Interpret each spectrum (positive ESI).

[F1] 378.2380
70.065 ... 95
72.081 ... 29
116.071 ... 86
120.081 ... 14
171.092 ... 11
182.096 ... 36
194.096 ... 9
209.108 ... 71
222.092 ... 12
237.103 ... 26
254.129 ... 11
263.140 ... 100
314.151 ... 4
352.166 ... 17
Small ions: 116.071 C5H10NO2+, 72.081 C4H10N+, 70.065 C4H8N+. Often a marker: 70.065 (proline immonium); isomers are possible. Eluted at 5.4 min.

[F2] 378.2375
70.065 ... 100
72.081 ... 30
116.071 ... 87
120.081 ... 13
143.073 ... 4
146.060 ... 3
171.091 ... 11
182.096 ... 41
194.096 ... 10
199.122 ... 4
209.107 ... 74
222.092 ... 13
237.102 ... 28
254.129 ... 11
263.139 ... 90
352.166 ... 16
Small ions: 116.071 C5H10NO2+, 72.081 C4H10N+, 70.065 C4H8N+. Often a marker: 70.065 (proline immonium); isomers are possible. Eluted at 5.4 min.

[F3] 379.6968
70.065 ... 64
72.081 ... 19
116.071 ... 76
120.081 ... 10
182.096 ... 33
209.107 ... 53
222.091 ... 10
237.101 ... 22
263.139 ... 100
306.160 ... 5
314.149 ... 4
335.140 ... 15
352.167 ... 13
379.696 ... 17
Small ions: 116.071 C5H10NO2+, 72.081 C4H10N+, 70.065 C4H8N+. Often a marker: 70.065 (proline immonium); isomers are possible. Eluted at 5.4 min.

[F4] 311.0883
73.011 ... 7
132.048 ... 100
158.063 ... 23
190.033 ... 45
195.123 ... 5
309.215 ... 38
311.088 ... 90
Likely formula C14H18N2O2S2 ([M+H]+, ion C14H19N2O2S2+). (p = 0.89). Eluted at 6.6 min.
Peaks: m/z 311.088 C14H19N2O2S2+ (precursor); m/z 190.033 C10H8NOS+; m/z 158.063 C7H12NOS+; m/z 132.048 C5H10NOS+; m/z 73.011 C3H5S+
Chance of each structure for C14H18N2O2S2 [M+H]+: 13% CN1C(CO)CSC1C1CSC(c2ccccc2O)=N1 (in silico); 5% CC(O)C1CSC(C2CSC(c3ccccc3O)=N2)N1 (in silico); 82% other

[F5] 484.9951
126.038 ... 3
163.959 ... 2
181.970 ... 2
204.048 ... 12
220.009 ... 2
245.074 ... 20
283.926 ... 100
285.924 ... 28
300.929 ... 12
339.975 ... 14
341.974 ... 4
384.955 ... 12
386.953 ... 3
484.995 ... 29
Likely inorganic or metal-containing ion. (p = 0.80). Eluted at 7.0 min.

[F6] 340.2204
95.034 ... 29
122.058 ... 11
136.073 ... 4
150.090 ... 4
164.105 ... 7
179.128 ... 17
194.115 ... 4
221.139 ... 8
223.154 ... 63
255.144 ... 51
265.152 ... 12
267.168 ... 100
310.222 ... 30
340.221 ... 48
Formula candidates: C17H30N3O4+ (100% of fragment height). Eluted at 7.0 min.

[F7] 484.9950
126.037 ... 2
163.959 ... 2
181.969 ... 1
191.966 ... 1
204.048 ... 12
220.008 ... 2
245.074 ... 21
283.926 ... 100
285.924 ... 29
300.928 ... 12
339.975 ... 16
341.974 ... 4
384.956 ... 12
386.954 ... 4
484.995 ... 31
Likely inorganic or metal-containing ion. (p = 0.80). Eluted at 7.0 min.

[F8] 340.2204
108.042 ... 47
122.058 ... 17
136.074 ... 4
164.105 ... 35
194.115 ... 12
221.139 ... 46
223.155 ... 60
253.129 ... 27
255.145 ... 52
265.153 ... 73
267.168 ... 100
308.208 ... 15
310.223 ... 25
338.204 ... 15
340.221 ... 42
Formula candidates: C17H30N3O4+ (100% of fragment height). Eluted at 7.1 min.

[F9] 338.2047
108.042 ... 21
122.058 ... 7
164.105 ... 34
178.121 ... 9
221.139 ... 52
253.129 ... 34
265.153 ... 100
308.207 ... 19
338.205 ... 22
Formula candidates: C17H28N3O4+ (100% of fragment height). Eluted at 7.2 min.

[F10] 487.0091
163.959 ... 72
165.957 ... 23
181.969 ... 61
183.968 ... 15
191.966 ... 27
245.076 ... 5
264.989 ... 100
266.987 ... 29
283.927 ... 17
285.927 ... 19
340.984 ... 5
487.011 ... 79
Likely inorganic or metal-containing ion. (p = 0.80). Eluted at 7.2 min.

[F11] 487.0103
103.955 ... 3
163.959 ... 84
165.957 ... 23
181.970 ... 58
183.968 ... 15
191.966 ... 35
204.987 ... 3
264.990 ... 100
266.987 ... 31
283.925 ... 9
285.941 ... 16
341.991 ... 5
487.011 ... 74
Likely inorganic or metal-containing ion. (p = 0.80). Eluted at 7.2 min.

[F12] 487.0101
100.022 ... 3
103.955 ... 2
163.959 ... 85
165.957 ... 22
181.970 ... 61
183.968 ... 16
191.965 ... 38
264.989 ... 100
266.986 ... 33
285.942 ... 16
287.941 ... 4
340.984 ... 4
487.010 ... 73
Likely inorganic or metal-containing ion. (p = 0.80). Eluted at 7.3 min.

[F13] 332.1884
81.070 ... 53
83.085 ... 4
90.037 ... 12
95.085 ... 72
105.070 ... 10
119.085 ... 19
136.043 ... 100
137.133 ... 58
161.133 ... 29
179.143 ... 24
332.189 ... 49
Formula candidates: C16H30NO4S+ (100% of fragment height). The first would be C16H29NO4S as [M+H]+. Assuming C16H30NO4S+: fragments: 179.143 C12H19O+, 161.133 C12H17+, 137.133 C10H17+, 136.043 C4H10NO2S+, 119.085 C9H11+, 105.070 C8H9+, 95.085 C7H11+, 90.037 C3H8NS+, 83.085 C6H11+, 81.070 C6H9+. Eluted at 7.7 min.

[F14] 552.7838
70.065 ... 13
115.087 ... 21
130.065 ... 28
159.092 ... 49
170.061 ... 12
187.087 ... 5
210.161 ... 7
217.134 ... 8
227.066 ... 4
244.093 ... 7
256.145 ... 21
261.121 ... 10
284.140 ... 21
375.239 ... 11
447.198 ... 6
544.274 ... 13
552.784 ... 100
Small ions: 115.087 C5H11N2O+, 70.065 C4H8N+. Often a marker: 70.065 (proline immonium); isomers are possible. Eluted at 7.9 min.

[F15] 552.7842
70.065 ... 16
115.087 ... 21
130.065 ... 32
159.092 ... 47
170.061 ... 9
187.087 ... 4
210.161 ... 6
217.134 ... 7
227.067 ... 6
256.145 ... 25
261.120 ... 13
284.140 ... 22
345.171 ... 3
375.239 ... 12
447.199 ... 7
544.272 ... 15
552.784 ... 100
Small ions: 115.087 C5H11N2O+, 70.065 C4H8N+. Often a marker: 70.065 (proline immonium); isomers are possible. Eluted at 7.9 min.

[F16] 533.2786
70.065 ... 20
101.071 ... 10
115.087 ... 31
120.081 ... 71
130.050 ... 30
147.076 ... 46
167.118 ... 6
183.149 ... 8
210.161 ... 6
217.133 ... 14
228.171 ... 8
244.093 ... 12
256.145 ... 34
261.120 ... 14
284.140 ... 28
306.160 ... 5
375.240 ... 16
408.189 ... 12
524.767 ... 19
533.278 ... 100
Small ions: 115.087 C5H11N2O+, 101.071 C4H9N2O+, 70.065 C4H8N+. Often a marker: 70.065 (proline immonium); isomers are possible. Eluted at 8.0 min.

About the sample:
Species: Burkholderia cenocepacia
MS platform: impact II
Sample: strain: K56-2; dose: 30 uM; medium: SCFM2; extract: C18 solid-phase extraction; time: 48 h
Study: Burkholderia trimethoprim SCFM2vsLB
